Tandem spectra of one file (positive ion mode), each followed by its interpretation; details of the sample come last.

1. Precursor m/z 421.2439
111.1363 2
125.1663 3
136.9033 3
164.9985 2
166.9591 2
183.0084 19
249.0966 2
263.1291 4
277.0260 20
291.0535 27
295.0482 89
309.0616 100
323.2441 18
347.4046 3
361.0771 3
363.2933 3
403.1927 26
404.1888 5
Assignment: Ion formula C21H41O4S2+; adduct and structure open. A better scan would help confirm this. Much of the strong signal is not assigned to this ion. Observed at 30.0 min.

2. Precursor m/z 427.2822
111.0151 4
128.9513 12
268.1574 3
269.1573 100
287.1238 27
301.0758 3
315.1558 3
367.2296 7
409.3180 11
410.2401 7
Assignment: Ion formula probably C25H40NaO4+. Another ion of the same compound would help confirm this. Observed at 31.0 min.

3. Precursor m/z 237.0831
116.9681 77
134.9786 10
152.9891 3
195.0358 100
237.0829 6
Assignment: Reads as calcium adduct ion (CaC8H21O3S+). Observed at 28.5 min.

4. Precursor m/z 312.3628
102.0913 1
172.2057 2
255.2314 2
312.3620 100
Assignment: Ion formula probably C21H46N+. Observed at 31.7 min.

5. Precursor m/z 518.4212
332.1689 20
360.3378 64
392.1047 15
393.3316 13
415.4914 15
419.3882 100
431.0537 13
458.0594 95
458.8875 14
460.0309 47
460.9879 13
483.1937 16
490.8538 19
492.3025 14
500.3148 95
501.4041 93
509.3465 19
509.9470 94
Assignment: Ion formula probably C32H56NO4+. Much of the strong signal is not assigned to this ion. Observed at 34.7 min.

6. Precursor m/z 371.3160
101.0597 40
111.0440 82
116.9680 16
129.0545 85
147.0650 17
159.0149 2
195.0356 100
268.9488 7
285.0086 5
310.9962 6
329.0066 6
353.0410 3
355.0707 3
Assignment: Ion formula C22H43O4+; adduct and structure open. Observed at 29.9 min.
Peaks: 147.0650: C6H11O4+; 129.0545: C6H9O3+; 111.0440: C6H7O2+; 101.0597: C5H9O2+

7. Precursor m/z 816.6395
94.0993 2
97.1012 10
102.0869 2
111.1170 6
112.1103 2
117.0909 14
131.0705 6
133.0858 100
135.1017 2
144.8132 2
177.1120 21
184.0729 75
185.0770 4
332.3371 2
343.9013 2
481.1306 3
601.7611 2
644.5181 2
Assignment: Low-mass fragments fit 133.0858 C6H13O3+, 131.0705 C6H11O3+, 117.0909 C6H13O2+, 111.1170 C8H15+, 97.1012 C7H13+. Commonly read as 133.0858 (polyethylene glycol unit), though other structures fit. Observed at 28.7 min.

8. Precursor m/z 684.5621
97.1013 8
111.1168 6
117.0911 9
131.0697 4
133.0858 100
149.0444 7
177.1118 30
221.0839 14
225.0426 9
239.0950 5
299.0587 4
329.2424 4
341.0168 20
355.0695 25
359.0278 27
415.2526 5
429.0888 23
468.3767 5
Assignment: Likely siloxane background ion. Observed at 30.4 min.

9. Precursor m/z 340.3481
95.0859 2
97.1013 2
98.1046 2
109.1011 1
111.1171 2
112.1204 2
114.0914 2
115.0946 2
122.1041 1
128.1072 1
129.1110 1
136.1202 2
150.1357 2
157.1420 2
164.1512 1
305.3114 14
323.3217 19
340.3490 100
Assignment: Losses from the precursor: NH3 to 323.3217, H2O + NH3 to 305.3114. Low-mass fragments fit 128.1072 C7H14NO+, 114.0914 C6H12NO+, 111.1171 C8H15+, 109.1011 C8H13+, 97.1013 C7H13+, 95.0859 C7H11+. Observed at 34.6 min.

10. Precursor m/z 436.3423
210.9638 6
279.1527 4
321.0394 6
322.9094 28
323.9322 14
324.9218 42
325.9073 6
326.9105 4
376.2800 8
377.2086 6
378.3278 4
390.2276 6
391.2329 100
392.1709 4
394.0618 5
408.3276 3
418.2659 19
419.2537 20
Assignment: Ion formula probably C26H46NO4+. Much of the strong signal is not assigned to this ion. Observed at 29.2 min.

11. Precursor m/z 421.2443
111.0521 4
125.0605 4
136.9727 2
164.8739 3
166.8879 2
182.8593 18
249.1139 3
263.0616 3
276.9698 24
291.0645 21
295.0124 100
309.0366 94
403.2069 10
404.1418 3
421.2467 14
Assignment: Ion formula C21H41O4S2+; adduct and structure open. A better scan would help confirm this. Much of the strong signal is not assigned to this ion. Observed at 31.1 min.

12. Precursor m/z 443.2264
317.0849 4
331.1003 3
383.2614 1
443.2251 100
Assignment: Ion formula probably C21H40NaO4S2+. Observed at 30.5 min.
Candidates for C21H40O4S2 [M+Na]+, with the chance of each: 10% CCCCCC(CC)COC(=O)CSSCC(=O)OCC(CC)CCCC (in silico); 90% not listed
Peaks: 443.2251: C21H40NaO4S2+ (precursor); 331.1003: C13H24NaO4S2+; 317.0849: C12H22NaO4S2+

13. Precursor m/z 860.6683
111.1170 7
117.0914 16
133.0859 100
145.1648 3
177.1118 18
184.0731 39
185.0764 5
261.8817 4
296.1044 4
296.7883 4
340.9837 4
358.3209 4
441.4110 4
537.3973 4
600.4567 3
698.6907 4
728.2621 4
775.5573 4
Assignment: Low-mass fragments fit 133.0859 C6H13O3+, 117.0914 C6H13O2+, 111.1170 C8H15+. Commonly read as 133.0859 (polyethylene glycol unit), though other structures fit. Observed at 28.3 min.

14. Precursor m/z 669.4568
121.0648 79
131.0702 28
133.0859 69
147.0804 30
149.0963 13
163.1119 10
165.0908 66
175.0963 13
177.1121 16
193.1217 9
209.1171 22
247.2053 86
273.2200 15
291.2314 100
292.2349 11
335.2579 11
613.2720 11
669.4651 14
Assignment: Ion formula probably C37H65O10+. Observed at 28.2 min.
Candidates for C37H68O12 [M+H-2H2O]+, with the chance of each: 30% CCCCCCCCCc1ccc(OCCOCCOCCOCCOCCOCCOCCOCCOCCOCCOCCO)cc1; 70% not listed
Peaks: 669.4651: C37H65O10+ (precursor); 335.2579: C21H35O3+; 291.2314: C19H31O2+; 247.2053: C17H27O+; 209.1171: C12H17O3+; 193.1217: C12H17O2+; 175.0963: C8H15O4+; 165.0908: C10H13O2+; 163.1119: C11H15O+; 149.0963: C10H13O+; 147.0804: C10H11O+; 131.0702: C6H11O3+; 121.0648: C8H9O+

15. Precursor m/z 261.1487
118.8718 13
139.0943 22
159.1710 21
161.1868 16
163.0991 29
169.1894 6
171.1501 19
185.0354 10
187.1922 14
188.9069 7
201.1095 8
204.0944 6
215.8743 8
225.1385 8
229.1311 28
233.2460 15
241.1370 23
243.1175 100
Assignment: Ion formula probably C16H21O3+. Another ion of the same compound would help confirm this. Much of the strong signal is not assigned to this ion. Observed at 30.3 min.

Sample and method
Organism: Homo sapiens
Instrument: LTQ Orbitrap Velos
Extract: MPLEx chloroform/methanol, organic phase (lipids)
Time: 0 h
Material: cultured lung cells, lipid extract
Method: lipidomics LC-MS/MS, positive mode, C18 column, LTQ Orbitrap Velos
Treatment: pandemic H1N1 influenza virus (Cal04)
Strain: Calu-3
Title: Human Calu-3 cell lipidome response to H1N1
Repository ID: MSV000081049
